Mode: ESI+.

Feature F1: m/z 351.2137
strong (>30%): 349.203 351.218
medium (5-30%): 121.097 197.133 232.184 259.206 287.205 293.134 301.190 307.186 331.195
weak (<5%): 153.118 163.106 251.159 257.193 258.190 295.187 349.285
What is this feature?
The ion is C20H31O5+. This scan alone may not settle the call. Eluted at 238 s.

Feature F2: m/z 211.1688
strong (>30%): 133.102 [C10H13+ (C3H10O2 lost)] 175.149 [C13H19+ (2 H2O lost)] 193.158 [C13H21O+ (H2O lost)]
medium (5-30%): 85.098 99.042 113.094 119.084 135.114 137.132 [C10H17+ (C3H6O2 lost)] 141.093 149.034 149.058 149.132 [C11H17+ (C2H6O2 lost)] 150.063 153.089 [C9H13O2+ (C4H10 lost)] 192.149 193.130 195.112
Best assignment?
Ion C13H23O2+, likely [M+H]+ of C13H22O2; structure open. Eluted at 237 s.
Possible structures for C13H22O2 [M+H]+ (probability): Octahydro-2,5,5,8a-tetramethyl-7H-1-benzopyran-7-one, CC1CCC2C(C)(C)CC(=O)CC2(C)O1 0.05; CCCC1(C)CCC2C(C1)OC(=O)C2C 0.04; 5-(3-hydroxybutylidene)-4,6,6-trimethylcyclohex-3-en-1-ol, CC1=CCC(O)C(C)(C)C1=CCC(C)O 0.03; other 0.88

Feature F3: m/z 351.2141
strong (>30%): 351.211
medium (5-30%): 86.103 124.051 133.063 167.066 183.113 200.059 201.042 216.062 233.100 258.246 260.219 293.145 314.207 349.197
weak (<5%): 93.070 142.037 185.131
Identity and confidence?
Fragments with one fitting formula: 93.070 C7H9+. No confident formula. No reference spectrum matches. Eluted at 237 s.

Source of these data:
Organism: Homo sapiens
Instrument: maXis
Preparation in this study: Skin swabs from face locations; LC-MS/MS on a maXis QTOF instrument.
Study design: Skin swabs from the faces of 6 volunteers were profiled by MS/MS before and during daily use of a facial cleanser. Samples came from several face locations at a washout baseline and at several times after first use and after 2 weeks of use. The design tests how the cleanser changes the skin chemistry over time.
Time: day 1, 24 hours after first use
Treatment: Colgate facial cleanser
Material: facial skin swab
Dataset: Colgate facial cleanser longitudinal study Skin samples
